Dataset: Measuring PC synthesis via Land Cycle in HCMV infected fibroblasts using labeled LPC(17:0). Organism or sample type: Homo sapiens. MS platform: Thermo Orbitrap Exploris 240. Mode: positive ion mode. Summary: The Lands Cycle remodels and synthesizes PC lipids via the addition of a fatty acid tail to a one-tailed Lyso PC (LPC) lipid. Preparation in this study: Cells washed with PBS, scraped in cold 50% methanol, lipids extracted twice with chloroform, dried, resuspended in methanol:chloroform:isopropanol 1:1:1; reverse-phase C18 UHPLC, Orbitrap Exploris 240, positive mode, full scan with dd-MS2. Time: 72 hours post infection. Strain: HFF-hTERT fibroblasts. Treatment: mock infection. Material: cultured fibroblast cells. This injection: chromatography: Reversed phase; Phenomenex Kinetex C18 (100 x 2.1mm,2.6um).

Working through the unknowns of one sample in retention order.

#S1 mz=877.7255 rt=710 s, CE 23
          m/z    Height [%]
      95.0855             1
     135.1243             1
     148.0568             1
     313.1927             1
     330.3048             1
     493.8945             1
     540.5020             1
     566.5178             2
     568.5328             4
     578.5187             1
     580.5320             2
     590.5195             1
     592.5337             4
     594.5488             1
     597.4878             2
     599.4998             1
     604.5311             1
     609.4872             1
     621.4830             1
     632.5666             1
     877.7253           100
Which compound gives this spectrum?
Ion formula probably C55H98NaO6+. A better scan would help confirm this.

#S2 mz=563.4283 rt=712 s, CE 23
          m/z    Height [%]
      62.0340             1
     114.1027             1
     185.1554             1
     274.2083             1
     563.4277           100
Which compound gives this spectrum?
Ion formula probably C32H60NaO6+. This ion alone may not settle the call.

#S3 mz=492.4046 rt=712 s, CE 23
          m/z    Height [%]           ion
     202.0657           100
     209.1166            56   C12H17O3+
     404.4247            54 C28H54N+ (loss of C2O4)
Best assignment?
Ion formula probably C30H54NO4+.

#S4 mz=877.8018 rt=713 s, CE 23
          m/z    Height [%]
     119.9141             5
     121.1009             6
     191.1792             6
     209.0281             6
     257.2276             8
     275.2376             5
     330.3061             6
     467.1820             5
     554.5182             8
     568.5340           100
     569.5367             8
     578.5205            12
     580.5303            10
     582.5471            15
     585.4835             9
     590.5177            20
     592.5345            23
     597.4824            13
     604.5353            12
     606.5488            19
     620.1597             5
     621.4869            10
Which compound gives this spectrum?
Ion formula probably C55H106NO6+. What was isolated is the M+1 isotope of that ion.

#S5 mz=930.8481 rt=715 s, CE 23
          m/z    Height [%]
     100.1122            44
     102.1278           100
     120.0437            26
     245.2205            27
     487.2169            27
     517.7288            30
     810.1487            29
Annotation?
Ion formula probably C59H112NO6+.

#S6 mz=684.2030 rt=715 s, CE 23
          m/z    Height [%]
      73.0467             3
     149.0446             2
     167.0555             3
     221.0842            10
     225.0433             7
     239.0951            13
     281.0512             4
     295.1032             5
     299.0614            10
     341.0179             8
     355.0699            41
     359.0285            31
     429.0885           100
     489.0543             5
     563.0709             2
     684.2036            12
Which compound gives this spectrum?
Likely siloxane background ion.

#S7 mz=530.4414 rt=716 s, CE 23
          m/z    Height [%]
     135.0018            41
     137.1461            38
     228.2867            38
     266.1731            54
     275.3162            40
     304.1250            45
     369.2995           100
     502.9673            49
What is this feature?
Ion formula probably C30H60NO6+. Some main peaks are unassigned, so the spectrum may be mixed.

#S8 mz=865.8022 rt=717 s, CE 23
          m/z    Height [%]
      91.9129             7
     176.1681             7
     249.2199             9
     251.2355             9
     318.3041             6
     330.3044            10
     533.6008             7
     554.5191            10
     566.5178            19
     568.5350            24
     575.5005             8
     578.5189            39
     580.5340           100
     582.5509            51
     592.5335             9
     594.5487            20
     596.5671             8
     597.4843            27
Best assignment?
Ion formula probably C54H106NO6+. What was isolated is the M+1 isotope of that ion.

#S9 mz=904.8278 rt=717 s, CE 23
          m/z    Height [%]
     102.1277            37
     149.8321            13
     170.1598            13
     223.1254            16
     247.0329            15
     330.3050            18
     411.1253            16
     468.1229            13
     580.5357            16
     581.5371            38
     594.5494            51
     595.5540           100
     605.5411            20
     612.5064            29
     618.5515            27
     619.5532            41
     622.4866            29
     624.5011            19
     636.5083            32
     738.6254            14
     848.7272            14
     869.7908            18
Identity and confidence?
Unassigned. The spectrum may be mixed.

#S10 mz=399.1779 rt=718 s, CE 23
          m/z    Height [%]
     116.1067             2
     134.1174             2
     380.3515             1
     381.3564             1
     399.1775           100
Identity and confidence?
Ion formula probably C21H28NaO6+. This ion alone may not settle the call.

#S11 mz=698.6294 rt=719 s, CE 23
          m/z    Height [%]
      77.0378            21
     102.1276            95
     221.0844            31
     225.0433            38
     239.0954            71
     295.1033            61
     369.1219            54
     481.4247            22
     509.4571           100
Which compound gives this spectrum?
The ion is C42H84NO6+. A better scan would help confirm this.

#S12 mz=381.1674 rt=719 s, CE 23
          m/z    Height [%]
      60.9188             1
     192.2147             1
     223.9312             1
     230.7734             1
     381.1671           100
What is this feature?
Ion formula probably C21H26NaO5+. This ion alone may not settle the call.

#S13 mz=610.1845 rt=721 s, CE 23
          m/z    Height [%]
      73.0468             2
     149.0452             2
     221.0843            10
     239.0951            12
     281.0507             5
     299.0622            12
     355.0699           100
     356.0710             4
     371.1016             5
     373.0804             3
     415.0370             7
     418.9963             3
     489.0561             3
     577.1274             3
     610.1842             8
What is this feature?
Likely siloxane background ion.

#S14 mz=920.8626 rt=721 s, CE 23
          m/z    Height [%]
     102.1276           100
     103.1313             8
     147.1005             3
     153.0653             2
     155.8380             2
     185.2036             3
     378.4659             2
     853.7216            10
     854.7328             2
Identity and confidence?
Ion formula probably C58H114NO6+. A better scan would help confirm this.

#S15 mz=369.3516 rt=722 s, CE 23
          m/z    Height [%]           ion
      57.0699            12       C4H9+
      67.0543             1       C5H7+
      81.0699             8       C6H9+
      83.0856             2      C6H11+
      95.0855             2      C7H11+
      99.0805             4
     109.1012             5      C8H13+
     127.1117            28
     135.1167             4     C10H15+
     147.1170             3     C11H15+
     149.1327             3     C11H17+
     155.1433             1
     161.1324             5     C12H17+
     165.1634             1     C12H21+
     175.1480             2     C13H19+
     189.1641             2     C14H21+
     203.1796             2     C15H23+
     225.1847             1
     243.2111             3     C18H27+
     287.2738             3 C21H35+ (loss of C6H10)
     327.0773             1
     369.3511           100   precursor
What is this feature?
The ion is C27H45+. A better scan would help confirm this.

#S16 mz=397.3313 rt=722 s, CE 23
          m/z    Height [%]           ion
      57.0699             7       C4H9+
      67.0543             1       C5H7+
      71.0856             2      C5H11+
      81.0699             7       C6H9+
      85.1011             1      C6H13+
      95.0856             3      C7H11+
      99.0805             2     C6H11O+
     109.1012             2      C8H13+
     127.1117            11     C8H15O+
     133.9747             1
     134.1176             1
     155.1429            10    C10H19O+
     174.0070             1
     202.0657             1
     210.0033             1
     251.9155             1
     397.3313           100   precursor
Which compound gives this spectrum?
The ion is C24H45O4+.
Candidates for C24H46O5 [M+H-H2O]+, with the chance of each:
18% [2-(hydroxymethyl)-2-(octanoyloxymethyl)butyl] decanoate, CCCCCCCCCC(=O)OCC(CC)(CO)COC(=O)CCCCCCC
82% other

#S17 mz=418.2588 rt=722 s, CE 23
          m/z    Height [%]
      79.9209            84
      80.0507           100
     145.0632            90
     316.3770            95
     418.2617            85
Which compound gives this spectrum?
Ion formula probably C24H36NO5+. This ion alone may not settle the call.

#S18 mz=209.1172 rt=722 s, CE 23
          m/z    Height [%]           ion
     135.0804            87 C9H11O+ (loss of C3H6O2)
     149.0235             4
     209.1172           100   precursor
Which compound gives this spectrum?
Likely formula C12H16O3 ([M+H]+, ion C12H17O3+).

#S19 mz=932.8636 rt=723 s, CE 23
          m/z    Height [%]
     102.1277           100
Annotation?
Ion formula probably C59H114NO6+.

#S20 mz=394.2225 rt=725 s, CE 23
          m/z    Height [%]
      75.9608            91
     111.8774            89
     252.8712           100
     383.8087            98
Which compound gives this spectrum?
Ion formula probably C21H32NO6+. A better scan would help confirm this.

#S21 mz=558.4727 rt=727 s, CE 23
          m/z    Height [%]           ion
      74.9613            13
      80.8922            14
      89.0598            32
     139.8546            13
     248.1352            13
     369.2997            70   C22H41O4+
     397.3313           100   C24H45O4+
     541.3936            18
Which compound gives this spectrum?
Ion formula probably C32H64NO6+.

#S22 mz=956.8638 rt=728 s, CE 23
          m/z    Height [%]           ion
     100.1123             9
     102.1277           100
     174.9697             7
     232.2261             6  C13H30NO2+
     355.3370             7
     518.9258             7
     566.8127             7
     698.8123             7
Best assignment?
Ion formula probably C61H114NO6+. Class: Glycerolipids.
